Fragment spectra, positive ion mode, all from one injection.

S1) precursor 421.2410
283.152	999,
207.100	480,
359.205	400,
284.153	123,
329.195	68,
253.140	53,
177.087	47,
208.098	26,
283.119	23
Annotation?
[M+H]+ of C16H32N6O7, probably COCOCN(COC)c1nc(N(COC)COC)nc(N(COC)COC)n1. Likely class: Organonitrogen compounds. Confidence 0.74. Observed at 175 s.
Possible structures for C16H32N6O7 [M+H]+ (probability): COCOCN(COC)c1nc(N(COC)COC)nc(N(COC)COC)n1 (74%) | other (26%)
Peaks: m/z 253.140 C9H21N2O6+ | m/z 359.205 C14H27N6O5+ (piece *CN(COC)c1nc(N(COC)COC)nc(N(COC)COC)n1)

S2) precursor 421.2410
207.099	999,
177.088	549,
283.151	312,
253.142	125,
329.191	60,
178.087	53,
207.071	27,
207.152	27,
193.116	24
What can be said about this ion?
[M+H]+ of C16H32N6O7, probably COCOCN(COC)c1nc(N(COC)COC)nc(N(COC)COC)n1. Confidence 0.75. Observed at 175 s.
Possible structures for C16H32N6O7 [M+H]+ (probability): COCOCN(COC)c1nc(N(COC)COC)nc(N(COC)COC)n1 (75%) | other (25%)
Peaks: m/z 177.088 C7H9N6+ | m/z 207.099 C8H11N6O+ | m/z 283.151 C10H23N2O7+ | m/z 329.191 C13H25N6O4+ loss of C3H8O3

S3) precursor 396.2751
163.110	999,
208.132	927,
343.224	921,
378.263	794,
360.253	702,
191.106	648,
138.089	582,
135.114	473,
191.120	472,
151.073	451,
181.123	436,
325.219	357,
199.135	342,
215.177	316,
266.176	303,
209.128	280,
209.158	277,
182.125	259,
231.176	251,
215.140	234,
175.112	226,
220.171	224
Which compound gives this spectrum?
The ion is C22H38NO5+. A better scan would help confirm this. Confidence 0.94. Observed at 176 s.
Peaks: m/z 175.112 C12H15O+ | m/z 181.123 C11H17O2+ | m/z 191.106 C12H15O2+ | m/z 199.135 C14H17N+• | m/z 208.132 C12H18NO2+ | m/z 220.171 C14H22NO+ | m/z 266.176 C15H24NO3+ | m/z 343.224 C22H31O3+ loss of 2 H2O + NH3 | m/z 360.253 C22H34NO3+ loss of 2 H2O | m/z 378.263 C22H36NO4+ loss of H2O

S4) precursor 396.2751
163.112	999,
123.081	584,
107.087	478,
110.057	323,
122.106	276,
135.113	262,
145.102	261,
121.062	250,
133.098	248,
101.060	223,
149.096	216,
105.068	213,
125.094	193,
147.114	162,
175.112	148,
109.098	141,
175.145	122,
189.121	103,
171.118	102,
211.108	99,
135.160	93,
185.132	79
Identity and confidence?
The ion is C22H38NO5+. Observed at 176 s.

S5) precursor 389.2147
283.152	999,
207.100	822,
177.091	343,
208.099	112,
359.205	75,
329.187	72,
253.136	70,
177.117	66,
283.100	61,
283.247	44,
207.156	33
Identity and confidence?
C15H29N6O6+; most likely C15H28N6O6 as [M+H]+. No structure assigned. Confidence 0.75. Observed at 176 s.
Possible structures for C15H28N6O6 [M+H]+ (probability): COCN(COC)c1nc(N(COC)COC)nc(N2COC(C)OC2)n1 (9%) | COCN(CC=O)c1nc(N(COC)COC)nc(N(COC)COC)n1 (6%) | other (85%)
Peaks: m/z 177.091 C11H13O2+ | m/z 283.152 C11H19N6O3+ | m/z 359.205 C14H27N6O5+ loss of CH2O

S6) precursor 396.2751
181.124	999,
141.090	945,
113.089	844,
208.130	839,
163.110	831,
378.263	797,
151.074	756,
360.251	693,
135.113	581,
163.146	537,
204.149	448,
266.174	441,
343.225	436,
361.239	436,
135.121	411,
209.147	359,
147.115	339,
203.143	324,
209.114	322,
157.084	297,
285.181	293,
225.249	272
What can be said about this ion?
The ion is C22H38NO5+. Confidence 0.99. Observed at 178 s.
Possible structures for C22H37NO5 [M+H]+ (probability): Saliniketal A, CC(=CC=CC(C)C(O)C(C)C(O)C(C)C1OC2(C)CCC(O2)C1C)C(N)=O (20%) | other (80%)
Peaks: m/z 141.090 C8H13O2+ | m/z 151.074 C9H11O2+ | m/z 163.110 C11H15O+ | m/z 203.143 C14H19O+ | m/z 266.174 C15H24NO3+ | m/z 343.225 C22H31O3+ loss of 2 H2O + NH3 | m/z 360.251 C22H34NO3+ loss of 2 H2O | m/z 361.239 C22H33O4+ loss of H2O + NH3 | m/z 378.263 C22H36NO4+ loss of H2O

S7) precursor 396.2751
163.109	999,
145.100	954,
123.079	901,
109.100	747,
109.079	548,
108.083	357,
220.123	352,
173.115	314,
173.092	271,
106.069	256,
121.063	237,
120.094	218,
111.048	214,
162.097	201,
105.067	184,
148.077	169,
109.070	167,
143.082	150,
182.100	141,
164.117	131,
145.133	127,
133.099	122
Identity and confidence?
Best ion formula, uncertain: C22H38NO5+. Much of the strong signal is not assigned to this ion. Observed at 178 s.

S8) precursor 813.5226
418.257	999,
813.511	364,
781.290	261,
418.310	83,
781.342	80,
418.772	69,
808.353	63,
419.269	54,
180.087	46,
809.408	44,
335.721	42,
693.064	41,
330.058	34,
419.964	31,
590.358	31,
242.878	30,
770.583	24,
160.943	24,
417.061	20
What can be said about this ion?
[2M+Na]+ of C22H37NO5; a weak lead is Saliniketal A, CC(=CC=CC(C)C(O)C(C)C(O)C(C)C1OC2(C)CCC(O2)C1C)C(N)=O or something close to it. Another ion of the same compound would help confirm this. Confidence 0.50. Observed at 178 s.
Peaks: m/z 180.087 C6H14NO5+

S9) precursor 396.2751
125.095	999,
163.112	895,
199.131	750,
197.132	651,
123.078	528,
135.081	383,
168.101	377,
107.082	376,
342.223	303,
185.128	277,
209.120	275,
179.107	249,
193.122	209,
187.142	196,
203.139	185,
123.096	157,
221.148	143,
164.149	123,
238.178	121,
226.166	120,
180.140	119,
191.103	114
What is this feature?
Best ion formula, uncertain: C22H38NO5+. Confidence 0.84. Observed at 179 s.
Possible structures for C22H37NO5 [M+H]+ (probability): Saliniketal A, CC(=CC=CC(C)C(O)C(C)C(O)C(C)C1OC2(C)CCC(O2)C1C)C(N)=O (14%) | other (86%)
Peaks: m/z 125.095 C8H13O+ | m/z 135.081 C9H11O+ | m/z 163.112 C11H15O+ | m/z 168.101 C9H14NO2+ | m/z 179.107 C11H15O2+ | m/z 193.122 C12H17O2+ | m/z 197.132 C15H17+ | m/z 199.131 C11H19O3+ | m/z 209.120 C15H15N+•

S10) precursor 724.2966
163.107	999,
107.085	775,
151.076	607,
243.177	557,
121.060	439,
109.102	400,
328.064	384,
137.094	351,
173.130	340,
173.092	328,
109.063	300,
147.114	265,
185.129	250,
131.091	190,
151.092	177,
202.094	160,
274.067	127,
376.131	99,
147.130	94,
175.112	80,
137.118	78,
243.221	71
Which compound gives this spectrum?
By mass alone: 109.102 C8H13+, 107.085 C8H11+. Observed at 187 s.

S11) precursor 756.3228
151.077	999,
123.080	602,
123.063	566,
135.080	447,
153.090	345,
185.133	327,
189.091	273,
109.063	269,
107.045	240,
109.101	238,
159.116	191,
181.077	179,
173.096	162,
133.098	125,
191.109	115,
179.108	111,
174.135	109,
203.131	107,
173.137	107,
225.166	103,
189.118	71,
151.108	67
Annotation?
Best ion formula, uncertain: C39H50NO14+. A better scan would help confirm this. Observed at 207 s.

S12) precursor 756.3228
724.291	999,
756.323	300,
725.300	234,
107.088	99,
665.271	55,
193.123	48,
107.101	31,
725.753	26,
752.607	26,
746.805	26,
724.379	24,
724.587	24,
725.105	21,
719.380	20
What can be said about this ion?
Best ion formula, uncertain: C39H50NO14+. Confidence 0.60. Observed at 209 s.
Possible structures for C39H49NO14 [M+H]+ (probability): Rifamycin b, COC1C=COC2(C)Oc3c(C)c(O)c4c(O)c(cc(OCC(=O)O)c4c3C2=O)N=C(O)C(C)=CC=CC(C)C(O)C(C)C(O)C(C)C(OC(C)=O)C1C (36%) | Rifamycin L, COC1C=COC2(C)Oc3c(C)c(O)c4c(O)c(cc(OC(=O)CO)c4c3C2=O)NC(=O)C(C)=CC=CC(C)C(O)C(C)C(O)C(C)C(OC(C)=O)C1C (12%) | other (52%)
Peaks: m/z 193.123 C12H17O2+ | m/z 724.291 C38H46NO13+ loss of CH4O | m/z 725.300 C38H47NO13+• | m/z 756.323 C39H50NO14+ (precursor)

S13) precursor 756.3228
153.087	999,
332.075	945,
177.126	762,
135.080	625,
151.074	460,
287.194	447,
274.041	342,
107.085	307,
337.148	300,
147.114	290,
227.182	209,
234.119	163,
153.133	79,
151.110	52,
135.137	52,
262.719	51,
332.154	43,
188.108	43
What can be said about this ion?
Best ion formula, uncertain: C39H50NO14+. Likely class: Naphthofurans. A better scan would help confirm this. Confidence 0.75. Observed at 209 s.
Peaks: m/z 107.085 C8H11+ | m/z 135.080 C9H11O+ | m/z 151.074 C9H11O2+ | m/z 177.126 C12H17O+ | m/z 274.041 C6H12NO11+ | m/z 332.075 C16H14NO7+ | m/z 332.154 C11H26NO10+ | m/z 337.148 C14H25O9+

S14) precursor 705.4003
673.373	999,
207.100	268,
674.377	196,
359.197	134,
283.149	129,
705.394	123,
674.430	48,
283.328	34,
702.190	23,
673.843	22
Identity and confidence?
Neutral losses: CH4O to 673.373. Candidate ion formulas, none certain: C42H57O9+ (71% of fragment height); C40H58NaO9+ (71% of fragment height). Observed at 223 s.

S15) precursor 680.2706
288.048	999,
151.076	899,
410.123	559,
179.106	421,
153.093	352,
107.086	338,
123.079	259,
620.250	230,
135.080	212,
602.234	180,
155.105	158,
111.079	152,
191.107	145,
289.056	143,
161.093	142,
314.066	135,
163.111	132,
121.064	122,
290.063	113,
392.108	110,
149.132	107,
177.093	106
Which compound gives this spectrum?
Best ion formula, uncertain: C35H37F3N5O6+. A better scan would help confirm this. Confidence 0.71. Observed at 229 s.
Possible structures for C35H36F3N5O6 [M+H]+ (probability): COc1ccc(CNC(=O)CN2CCc3c(-c4cccc(OC(F)(F)F)c4)ccc(CNC(=O)C4CC4c4nc(C)no4)c3C2)c(OC)c1 (24%) | other (76%)
Peaks: m/z 111.079 C7H11O+ | m/z 123.079 C8H11O+ | m/z 149.132 C11H17+ | m/z 153.093 C6H14FO3+ | m/z 155.105 C7H14F3+ | m/z 161.093 C9H11N3+• | m/z 163.111 C11H15O+ | m/z 177.093 C8H14FO3+ | m/z 179.106 C11H15O2+ | m/z 620.250 C33H33F3N5O4+ loss of C2H4O2

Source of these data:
Source: Salinispora arenicola
MS platform: 6520 Quadrupole Time-of-Flight LC/MS
Time: day 7
Extract: ethyl acetate
Medium: A1 medium
Setting: isolation site: Sea of Cortez
Strain: CNH_643
Data set: Salinispora chemotyping project
Keywords: salinispora
